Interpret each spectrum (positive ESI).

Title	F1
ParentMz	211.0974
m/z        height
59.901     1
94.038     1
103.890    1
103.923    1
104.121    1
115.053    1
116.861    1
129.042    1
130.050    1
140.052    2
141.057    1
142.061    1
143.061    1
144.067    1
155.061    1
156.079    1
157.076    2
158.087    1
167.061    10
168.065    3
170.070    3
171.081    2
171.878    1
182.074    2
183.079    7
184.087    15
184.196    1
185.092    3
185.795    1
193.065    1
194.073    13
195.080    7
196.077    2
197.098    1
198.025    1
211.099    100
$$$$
[M+H]+ of C12H10N4; a weak lead is 2,3-Phenazinediamine, Nc1cc2nc3ccccc3nc2cc1N or something close to it. Likely class: Diazanaphthalenes. Retention time: 177 s.
Annotated peaks: 211.099: C12H11N4+ precursor; 194.073: C12H8N3+ (NH3 lost); 184.087: C11H10N3+ (HCN lost); 170.070: C10H8N3+ (C2H3N lost); 167.061: C11H7N2+ (CH4N2 lost); 157.076: C10H9N2+ (C2H2N2 lost); 156.079: C11H10N+ (CHN3 lost); 155.061: C10H7N2+ (C2H4N2 lost); 143.061: C9H7N2+ (C3H4N2 lost); 115.053: C9H7+ (C3H4N4 lost)
Structure candidates for C12H10N4 [M+H]+, most likely first: 2,3-Phenazinediamine, Nc1cc2nc3ccccc3nc2cc1N: 0.47; phenazine-2,8-diamine, Nc1ccc2nc3ccc(N)cc3nc2c1: 0.05; phenazine-2,7-diamine, Nc1ccc2nc3cc(N)ccc3nc2c1: 0.05; phenazine-1,3-diamine, Nc1cc(N)c2nc3ccccc3nc2c1: 0.03; other: 0.40

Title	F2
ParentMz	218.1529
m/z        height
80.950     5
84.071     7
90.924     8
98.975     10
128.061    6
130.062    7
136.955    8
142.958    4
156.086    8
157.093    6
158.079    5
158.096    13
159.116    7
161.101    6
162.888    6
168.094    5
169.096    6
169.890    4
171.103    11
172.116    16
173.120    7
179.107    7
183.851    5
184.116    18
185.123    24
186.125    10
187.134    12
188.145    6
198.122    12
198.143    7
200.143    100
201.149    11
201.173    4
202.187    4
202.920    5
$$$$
Best ion formula, uncertain: C14H20NO+. A better scan would help confirm this. Retention time: 161 s.
Annotated peaks: 200.143: C14H18N+ (H2O lost); 188.145: C13H18N+ (CH2O lost); 159.116: C12H15+ (C2H5NO lost); 158.096: C11H12N+ (C3H8O lost)

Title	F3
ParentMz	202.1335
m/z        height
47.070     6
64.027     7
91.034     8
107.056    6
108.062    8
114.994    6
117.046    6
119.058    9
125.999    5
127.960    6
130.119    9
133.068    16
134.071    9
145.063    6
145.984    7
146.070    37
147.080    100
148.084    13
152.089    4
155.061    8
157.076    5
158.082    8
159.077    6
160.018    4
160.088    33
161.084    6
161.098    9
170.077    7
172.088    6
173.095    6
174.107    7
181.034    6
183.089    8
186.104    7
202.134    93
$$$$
Ion C12H16N3+, likely [M+H]+ of C12H15N3; structure open. A better scan would help confirm this. Retention time: 158 s.
Annotated peaks: 202.134: C12H16N3+ precursor; 186.104: C11H12N3+ (CH4 lost); 172.088: C10H10N3+ (C2H6 lost); 160.088: C9H10N3+ (C3H6 lost); 157.076: C10H9N2+ (C2H7N lost); 146.070: C8H8N3+ (C4H8 lost); 134.071: C7H8N3+ (C5H8 lost); 117.046: C7H5N2+ (C5H11N lost)

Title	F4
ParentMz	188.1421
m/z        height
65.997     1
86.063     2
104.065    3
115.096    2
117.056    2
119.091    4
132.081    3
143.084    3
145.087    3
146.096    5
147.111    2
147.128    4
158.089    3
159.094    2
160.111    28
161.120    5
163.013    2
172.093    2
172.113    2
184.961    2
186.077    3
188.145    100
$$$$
Ion C13H18N+, likely [M+H]+ of C13H17N; structure open. Retention time: 176 s.
Annotated peaks: 188.145: C13H18N+ precursor; 172.113: C12H14N+ (CH4 lost); 160.111: C11H14N+ (C2H4 lost); 146.096: C10H12N+ (C3H6 lost); 143.084: C11H11+ (C2H7N lost); 132.081: C9H10N+ (C4H8 lost)
Structure candidates for C13H17N [M+H]+, most likely first: 1,2,3,4,5,6,7,8-octahydroacridine, c1c2c(nc3c1CCCC3)CCCC2: 0.30; 1-methyl-6-prop-2-enyl-3,4-dihydro-2H-quinoline, C=CCc1ccc2c(c1)CCCN2C: 0.04; 1,2,3,4,7,8,9,10-octahydrophenanthridine, c1nc2c(c3c1CCCC3)CCCC2: 0.04; other: 0.62

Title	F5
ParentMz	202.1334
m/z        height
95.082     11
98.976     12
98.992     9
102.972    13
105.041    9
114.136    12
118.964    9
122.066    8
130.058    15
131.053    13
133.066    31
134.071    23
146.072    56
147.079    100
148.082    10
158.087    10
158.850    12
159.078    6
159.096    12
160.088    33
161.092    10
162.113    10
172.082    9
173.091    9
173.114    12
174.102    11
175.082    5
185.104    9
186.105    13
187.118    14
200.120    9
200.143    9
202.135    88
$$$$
Ion C12H16N3+, likely [M+H]+ of C12H15N3; structure open. A better scan would help confirm this. Retention time: 160 s.
Annotated peaks: 202.135: C12H16N3+ precursor; 174.102: C10H12N3+ (C2H4 lost); 160.088: C9H10N3+ (C3H6 lost); 146.072: C8H8N3+ (C4H8 lost); 134.071: C7H8N3+ (C5H8 lost)

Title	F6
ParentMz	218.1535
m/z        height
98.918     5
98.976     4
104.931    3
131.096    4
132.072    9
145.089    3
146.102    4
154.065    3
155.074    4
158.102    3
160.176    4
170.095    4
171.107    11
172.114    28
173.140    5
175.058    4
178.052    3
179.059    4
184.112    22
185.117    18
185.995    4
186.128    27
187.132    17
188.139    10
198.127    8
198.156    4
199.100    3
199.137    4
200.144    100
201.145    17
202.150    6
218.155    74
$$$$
Ion C14H20NO+, likely [M+H]+ of C14H19NO; structure open. A better scan would help confirm this. Retention time: 160 s.
Annotated peaks: 218.155: C14H20NO+ precursor; 200.144: C14H18N+ (H2O lost); 186.128: C13H16N+ (CH4O lost); 184.112: C13H14N+ (CH6O lost)

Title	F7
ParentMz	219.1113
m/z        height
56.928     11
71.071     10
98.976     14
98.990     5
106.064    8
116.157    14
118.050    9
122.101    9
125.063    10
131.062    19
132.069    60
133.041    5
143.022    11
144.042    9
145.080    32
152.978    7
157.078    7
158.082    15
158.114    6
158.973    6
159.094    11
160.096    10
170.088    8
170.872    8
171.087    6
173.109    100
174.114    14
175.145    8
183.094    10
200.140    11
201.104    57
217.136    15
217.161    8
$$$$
Ion C12H15N2O2+, likely [M+H]+ of C12H14N2O2; structure open. A better scan would help confirm this. Retention time: 98 s.
Annotated peaks: 201.104: C12H13N2O+ (H2O lost); 173.109: C11H13N2+ (CH2O2 lost); 133.041: C7H5N2O+ (C5H10O lost); 106.064: C7H8N+ (C5H7NO2 lost)

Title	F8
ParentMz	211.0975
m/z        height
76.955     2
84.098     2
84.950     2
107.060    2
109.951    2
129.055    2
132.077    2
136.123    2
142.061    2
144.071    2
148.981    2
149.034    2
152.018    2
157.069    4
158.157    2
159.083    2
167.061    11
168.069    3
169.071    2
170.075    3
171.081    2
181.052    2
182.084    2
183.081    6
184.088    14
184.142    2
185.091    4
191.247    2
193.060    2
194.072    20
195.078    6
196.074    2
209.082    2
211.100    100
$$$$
[M+H]+ of C12H10N4; a weak lead is 2,3-Phenazinediamine, Nc1cc2nc3ccccc3nc2cc1N or something close to it. Likely class: Diazanaphthalenes. Retention time: 176 s.
Annotated peaks: 211.100: C12H11N4+ precursor; 194.072: C12H8N3+ (NH3 lost); 184.088: C11H10N3+ (HCN lost); 167.061: C11H7N2+ (CH4N2 lost); 107.060: C6H7N2+ (C6H4N2 lost)
Structure candidates for C12H10N4 [M+H]+, most likely first: 2,3-Phenazinediamine, Nc1cc2nc3ccccc3nc2cc1N: 0.45; phenazine-2,8-diamine, Nc1ccc2nc3ccc(N)cc3nc2c1: 0.05; phenazine-2,7-diamine, Nc1ccc2nc3cc(N)ccc3nc2c1: 0.05; phenazine-1,3-diamine, Nc1cc(N)c2nc3ccccc3nc2c1: 0.03; other: 0.42

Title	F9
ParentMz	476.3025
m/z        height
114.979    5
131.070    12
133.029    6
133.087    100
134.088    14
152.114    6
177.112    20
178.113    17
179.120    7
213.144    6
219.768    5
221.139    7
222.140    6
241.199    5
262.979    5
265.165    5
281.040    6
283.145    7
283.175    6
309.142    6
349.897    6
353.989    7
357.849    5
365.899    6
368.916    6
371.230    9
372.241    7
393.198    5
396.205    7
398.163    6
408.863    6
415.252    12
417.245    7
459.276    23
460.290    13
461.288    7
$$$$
[M+NH4]+ of C20H42O11, probably decaethylene glycol, OCCOCCOCCOCCOCCOCCOCCOCCOCCOCCO. Likely class: Organooxygen compounds. Retention time: 196 s.
Annotated peaks: 459.276: C20H43O11+ (NH3 lost); 415.252: C18H39O10+ (*OCCOCCOCCOCCOCCOCCOCCOCCOCCO); 372.241: C19H34NO6+ (CH12O5 lost); 371.230: C16H35O9+ (*OCCOCCOCCOCCOCCOCCOCCOCCO); 283.175: C12H27O7+ (*OCCOCCOCCOCCOCCOCCO); 221.139: C10H21O5+ (*CCOCCOCCOCCOCCO); 177.112: C8H17O4+ (*CCOCCOCCOCCO); 133.087: C6H13O3+ (*CCOCCOCCO); 133.029: C8H5O2+; 131.070: C6H11O3+
Structure candidates for C20H42O11 [M+NH4]+, most likely first: decaethylene glycol, OCCOCCOCCOCCOCCOCCOCCOCCOCCOCCO: 0.83; other: 0.17

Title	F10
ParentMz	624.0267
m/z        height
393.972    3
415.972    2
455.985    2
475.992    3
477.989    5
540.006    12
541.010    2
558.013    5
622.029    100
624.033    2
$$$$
Reads as inorganic or metal-containing ion. A better scan would help confirm this. Retention time: 126 s.

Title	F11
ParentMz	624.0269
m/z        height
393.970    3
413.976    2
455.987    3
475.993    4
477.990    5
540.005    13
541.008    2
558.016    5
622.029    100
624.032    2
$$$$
Reads as inorganic or metal-containing ion. A better scan would help confirm this. Retention time: 129 s.

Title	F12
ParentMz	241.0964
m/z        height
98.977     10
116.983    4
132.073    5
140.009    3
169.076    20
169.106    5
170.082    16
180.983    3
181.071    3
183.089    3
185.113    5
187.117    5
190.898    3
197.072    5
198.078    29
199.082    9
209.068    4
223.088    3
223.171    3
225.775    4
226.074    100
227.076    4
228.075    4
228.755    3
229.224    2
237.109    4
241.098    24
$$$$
Ion C14H13N2O2+, likely [M+H]+ of C14H12N2O2; structure open. A better scan would help confirm this. Retention time: 191 s.
Annotated peaks: 241.098: C14H13N2O2+ precursor; 197.072: C12H9N2O+ (C2H4O lost); 169.076: C11H9N2+ (C3H4O2 lost)

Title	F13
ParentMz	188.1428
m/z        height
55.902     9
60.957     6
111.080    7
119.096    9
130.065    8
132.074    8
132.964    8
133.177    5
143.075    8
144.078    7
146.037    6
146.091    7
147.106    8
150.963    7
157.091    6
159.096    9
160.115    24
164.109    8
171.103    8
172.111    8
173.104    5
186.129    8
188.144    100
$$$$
Composition C13H18N+; not identified further. A better scan would help confirm this. Retention time: 178 s.

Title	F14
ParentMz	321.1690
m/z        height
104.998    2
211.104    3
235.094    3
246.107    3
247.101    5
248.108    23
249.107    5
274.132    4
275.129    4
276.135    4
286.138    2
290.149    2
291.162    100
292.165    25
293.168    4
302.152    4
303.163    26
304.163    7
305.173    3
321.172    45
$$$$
Reads as metal adduct ion. Retention time: 207 s.

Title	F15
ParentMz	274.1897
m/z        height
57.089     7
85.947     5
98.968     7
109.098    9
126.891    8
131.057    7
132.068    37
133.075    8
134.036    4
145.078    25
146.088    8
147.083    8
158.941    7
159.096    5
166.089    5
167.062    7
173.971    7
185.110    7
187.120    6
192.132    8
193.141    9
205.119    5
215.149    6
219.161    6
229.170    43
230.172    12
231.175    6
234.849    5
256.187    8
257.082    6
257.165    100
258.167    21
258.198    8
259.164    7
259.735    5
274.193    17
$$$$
Ion C16H24N3O+, likely [M+H]+ of C16H23N3O; structure open. A better scan would help confirm this. Retention time: 195 s.
Annotated peaks: 274.193: C16H24N3O+ precursor; 257.165: C16H21N2O+ (NH3 lost); 229.170: C15H21N2+ (CH3NO lost); 145.078: C9H9N2+ (C7H15NO lost); 134.036: C6H4N3O+ (C10H20 lost); 133.075: C8H9N2+ (C8H15NO lost)

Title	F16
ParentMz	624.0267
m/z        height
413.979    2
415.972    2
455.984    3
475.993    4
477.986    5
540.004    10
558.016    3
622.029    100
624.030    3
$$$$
Reads as inorganic or metal-containing ion. A better scan would help confirm this. Retention time: 189 s.

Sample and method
MS platform: impact
This injection: material: sea surface water; method: injection 20 uL; extract: carbon solid-phase filter
Project: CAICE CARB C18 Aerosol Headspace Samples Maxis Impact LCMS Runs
